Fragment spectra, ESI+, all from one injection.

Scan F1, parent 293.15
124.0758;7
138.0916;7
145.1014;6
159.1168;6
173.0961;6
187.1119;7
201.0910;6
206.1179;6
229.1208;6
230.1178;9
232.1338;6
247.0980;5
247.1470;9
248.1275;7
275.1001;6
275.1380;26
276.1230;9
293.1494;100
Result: By mass alone: 159.1168 C12H15+, 138.0916 C8H12NO+, 124.0758 C7H10NO+. It comes off at 233 s.

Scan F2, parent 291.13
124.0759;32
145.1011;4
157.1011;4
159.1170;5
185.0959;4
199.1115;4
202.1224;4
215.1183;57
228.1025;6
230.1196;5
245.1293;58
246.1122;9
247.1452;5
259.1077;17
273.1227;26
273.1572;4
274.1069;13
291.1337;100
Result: By mass alone: 124.0759 C7H10NO+. It comes off at 233 s.

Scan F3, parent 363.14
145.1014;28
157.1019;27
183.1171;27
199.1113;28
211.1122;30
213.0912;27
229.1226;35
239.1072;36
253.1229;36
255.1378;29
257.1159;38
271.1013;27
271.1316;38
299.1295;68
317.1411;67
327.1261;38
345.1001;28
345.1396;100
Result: Not annotated. It comes off at 245 s.

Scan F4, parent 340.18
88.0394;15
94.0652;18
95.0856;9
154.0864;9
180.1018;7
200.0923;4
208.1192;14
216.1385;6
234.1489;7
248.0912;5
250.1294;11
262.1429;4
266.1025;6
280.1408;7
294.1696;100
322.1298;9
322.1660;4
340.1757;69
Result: Reads as calcium adduct ion (CaC16H30NO4+). Estimated probability 0.53. It comes off at 252 s.

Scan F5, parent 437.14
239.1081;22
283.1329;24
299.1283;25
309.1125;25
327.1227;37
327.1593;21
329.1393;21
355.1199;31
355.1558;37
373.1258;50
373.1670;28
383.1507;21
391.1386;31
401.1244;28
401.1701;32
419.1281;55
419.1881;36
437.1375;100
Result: Likely metal adduct ion. Estimated probability 0.80. It comes off at 243 s.

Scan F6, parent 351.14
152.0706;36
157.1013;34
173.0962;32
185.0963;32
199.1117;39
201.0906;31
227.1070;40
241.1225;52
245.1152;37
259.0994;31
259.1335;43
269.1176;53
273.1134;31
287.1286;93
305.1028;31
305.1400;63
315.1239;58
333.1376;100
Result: By mass alone: 152.0706 C8H10NO2+. It comes off at 247 s.

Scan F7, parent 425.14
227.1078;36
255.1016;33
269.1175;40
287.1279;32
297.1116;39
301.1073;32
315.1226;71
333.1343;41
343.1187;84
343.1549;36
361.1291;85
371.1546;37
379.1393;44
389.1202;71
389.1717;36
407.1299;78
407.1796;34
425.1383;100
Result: Reads as calcium adduct ion (CaC15H31NO8S+). This scan alone may not settle the call. Estimated probability 0.69. It comes off at 240 s.

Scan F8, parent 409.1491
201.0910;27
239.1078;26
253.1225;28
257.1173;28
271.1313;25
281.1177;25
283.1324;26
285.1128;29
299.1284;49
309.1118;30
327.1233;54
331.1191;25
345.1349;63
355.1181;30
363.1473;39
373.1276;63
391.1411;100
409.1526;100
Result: No confident match or formula. It comes off at 240 s.

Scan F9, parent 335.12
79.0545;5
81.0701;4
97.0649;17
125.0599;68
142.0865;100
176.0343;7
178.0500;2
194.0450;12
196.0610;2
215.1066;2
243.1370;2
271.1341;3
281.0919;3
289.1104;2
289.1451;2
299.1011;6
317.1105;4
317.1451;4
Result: By mass alone: 142.0865 C7H12NO2+, 125.0599 C7H9O2+, 97.0649 C6H9O+. It comes off at 243 s.

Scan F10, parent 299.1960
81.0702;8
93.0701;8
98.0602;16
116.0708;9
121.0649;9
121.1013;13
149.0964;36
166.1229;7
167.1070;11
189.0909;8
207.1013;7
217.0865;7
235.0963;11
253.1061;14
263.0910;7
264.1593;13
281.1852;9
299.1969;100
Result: By mass alone: 167.1070 C10H15O2+, 166.1229 C10H16NO+, 149.0964 C10H13O+, 121.1013 C9H13+, 121.0649 C8H9O+, 116.0708 C5H10NO2+, 98.0602 C5H8NO+, 93.0701 C7H9+, 81.0702 C6H9+. It comes off at 234 s.

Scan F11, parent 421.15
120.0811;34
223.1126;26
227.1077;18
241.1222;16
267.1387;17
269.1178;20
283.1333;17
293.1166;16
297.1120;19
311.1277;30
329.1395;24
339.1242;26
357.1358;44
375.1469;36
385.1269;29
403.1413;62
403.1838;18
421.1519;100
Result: By mass alone: 120.0811 C8H10N+. Possible markers: 120.0811 (phenylalanine immonium). It comes off at 238 s.

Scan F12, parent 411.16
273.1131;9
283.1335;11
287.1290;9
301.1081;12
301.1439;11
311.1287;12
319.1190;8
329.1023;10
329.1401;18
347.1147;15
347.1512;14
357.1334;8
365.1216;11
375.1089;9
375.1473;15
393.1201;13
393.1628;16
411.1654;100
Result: Reads as calcium adduct ion (CaC15H33NO7S+). Estimated probability 0.65. It comes off at 246 s.

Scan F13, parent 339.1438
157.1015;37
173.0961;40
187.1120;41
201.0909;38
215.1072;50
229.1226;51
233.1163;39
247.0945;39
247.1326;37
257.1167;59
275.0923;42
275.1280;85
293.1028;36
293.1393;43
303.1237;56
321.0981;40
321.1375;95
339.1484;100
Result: No annotation. It comes off at 248 s.

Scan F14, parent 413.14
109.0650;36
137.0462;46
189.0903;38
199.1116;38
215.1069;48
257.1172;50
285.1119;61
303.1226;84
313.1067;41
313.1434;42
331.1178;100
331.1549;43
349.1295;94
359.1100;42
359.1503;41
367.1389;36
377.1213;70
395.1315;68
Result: Reads as calcium adduct ion (CaC14H31NO8S+). This scan alone may not settle the call. Estimated probability 0.84. It comes off at 242 s.

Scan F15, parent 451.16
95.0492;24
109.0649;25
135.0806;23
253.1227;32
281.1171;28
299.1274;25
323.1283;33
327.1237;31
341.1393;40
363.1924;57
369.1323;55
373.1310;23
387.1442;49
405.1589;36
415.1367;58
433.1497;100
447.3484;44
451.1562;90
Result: By mass alone: 135.0806 C9H11O+, 109.0649 C7H9O+, 95.0492 C6H7O+. It comes off at 253 s.

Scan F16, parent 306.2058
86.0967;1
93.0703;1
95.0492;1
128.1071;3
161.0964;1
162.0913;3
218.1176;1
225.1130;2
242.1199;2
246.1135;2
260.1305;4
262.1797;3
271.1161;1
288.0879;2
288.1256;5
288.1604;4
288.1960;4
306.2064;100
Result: By mass alone: 128.1071 C7H14NO+, 95.0492 C6H7O+, 93.0703 C7H9+, 86.0967 C5H12N+. Possible markers: 86.0967 (leucine or isoleucine immonium). It comes off at 239 s.

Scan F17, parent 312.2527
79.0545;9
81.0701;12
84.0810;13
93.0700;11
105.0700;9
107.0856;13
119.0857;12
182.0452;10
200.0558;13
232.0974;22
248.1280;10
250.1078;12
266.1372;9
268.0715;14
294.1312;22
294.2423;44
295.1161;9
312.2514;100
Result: By mass alone: 107.0856 C8H11+, 105.0700 C8H9+, 93.0700 C7H9+, 84.0810 C5H10N+, 81.0701 C6H9+, 79.0545 C6H7+. Possible markers: 84.0810 (lysine or pipecolate immonium). It comes off at 253 s.

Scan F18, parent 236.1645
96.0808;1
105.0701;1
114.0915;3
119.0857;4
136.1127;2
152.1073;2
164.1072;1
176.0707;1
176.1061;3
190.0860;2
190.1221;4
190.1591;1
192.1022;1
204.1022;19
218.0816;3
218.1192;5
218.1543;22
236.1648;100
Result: By mass alone: 164.1072 C10H14NO+, 152.1073 C9H14NO+, 136.1127 C9H14N+, 119.0857 C9H11+, 114.0915 C6H12NO+, 105.0701 C8H9+, 96.0808 C6H10N+. It comes off at 232 s.

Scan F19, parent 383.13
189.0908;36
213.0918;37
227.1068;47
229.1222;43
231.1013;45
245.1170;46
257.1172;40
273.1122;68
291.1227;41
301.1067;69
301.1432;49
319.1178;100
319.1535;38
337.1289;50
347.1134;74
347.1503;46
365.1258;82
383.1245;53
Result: Reads as calcium adduct ion (CaC18H28O4Cl+). Estimated probability 0.62. It comes off at 238 s.

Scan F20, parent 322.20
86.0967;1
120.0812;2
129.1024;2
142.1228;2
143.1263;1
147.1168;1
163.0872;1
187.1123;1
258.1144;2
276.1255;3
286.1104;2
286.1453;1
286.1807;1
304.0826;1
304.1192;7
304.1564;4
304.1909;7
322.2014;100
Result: By mass alone: 147.1168 C11H15+, 142.1228 C8H16NO+, 129.1024 C6H13N2O+, 120.0812 C8H10N+, 86.0967 C5H12N+. Possible markers: 120.0812 (phenylalanine immonium), 86.0967 (leucine or isoleucine immonium). It comes off at 238 s.

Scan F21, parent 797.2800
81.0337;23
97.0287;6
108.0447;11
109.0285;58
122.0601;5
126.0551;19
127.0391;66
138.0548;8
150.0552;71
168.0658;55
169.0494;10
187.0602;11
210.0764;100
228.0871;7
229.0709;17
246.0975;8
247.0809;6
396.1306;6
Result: By mass alone: 168.0658 C8H10NO3+, 138.0548 C7H8NO2+, 127.0391 C6H7O3+, 126.0551 C6H8NO2+, 122.0601 C7H8NO+, 109.0285 C6H5O2+, 108.0447 C6H6NO+, 97.0287 C5H5O2+, 81.0337 C5H5O+. It comes off at 236 s.

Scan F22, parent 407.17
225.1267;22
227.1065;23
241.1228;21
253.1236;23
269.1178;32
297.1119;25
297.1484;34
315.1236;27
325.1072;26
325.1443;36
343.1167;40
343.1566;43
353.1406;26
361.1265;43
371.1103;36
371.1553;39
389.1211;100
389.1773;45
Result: No confident match or formula. It comes off at 252 s.

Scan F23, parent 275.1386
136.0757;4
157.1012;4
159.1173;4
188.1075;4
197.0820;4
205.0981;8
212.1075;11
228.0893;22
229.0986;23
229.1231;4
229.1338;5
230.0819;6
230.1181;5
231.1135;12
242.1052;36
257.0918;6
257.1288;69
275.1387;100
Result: By mass alone: 159.1173 C12H15+, 136.0757 C8H10NO+. It comes off at 253 s.

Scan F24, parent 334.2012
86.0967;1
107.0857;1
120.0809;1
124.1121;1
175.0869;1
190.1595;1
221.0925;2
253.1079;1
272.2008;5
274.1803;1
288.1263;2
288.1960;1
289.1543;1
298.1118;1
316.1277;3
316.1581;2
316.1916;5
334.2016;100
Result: By mass alone: 124.1121 C8H14N+, 120.0809 C8H10N+, 107.0857 C8H11+, 86.0967 C5H12N+. Possible markers: 120.0809 (phenylalanine immonium), 86.0967 (leucine or isoleucine immonium). It comes off at 243 s.

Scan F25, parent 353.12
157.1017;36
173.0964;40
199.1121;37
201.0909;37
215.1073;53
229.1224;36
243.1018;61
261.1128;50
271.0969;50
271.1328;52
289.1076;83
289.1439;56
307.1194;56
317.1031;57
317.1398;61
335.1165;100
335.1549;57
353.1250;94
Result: Unassigned. It comes off at 235 s.

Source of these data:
Source given for the study: environmental samples
MS platform: Q Exactive
Preparation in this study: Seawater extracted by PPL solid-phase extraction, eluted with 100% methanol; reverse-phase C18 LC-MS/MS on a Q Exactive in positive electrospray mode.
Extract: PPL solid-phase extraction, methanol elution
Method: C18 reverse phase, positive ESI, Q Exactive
Latitude and longitude as deposited: 34.85 N, 121.42 W
Material: seawater dissolved organic matter
Data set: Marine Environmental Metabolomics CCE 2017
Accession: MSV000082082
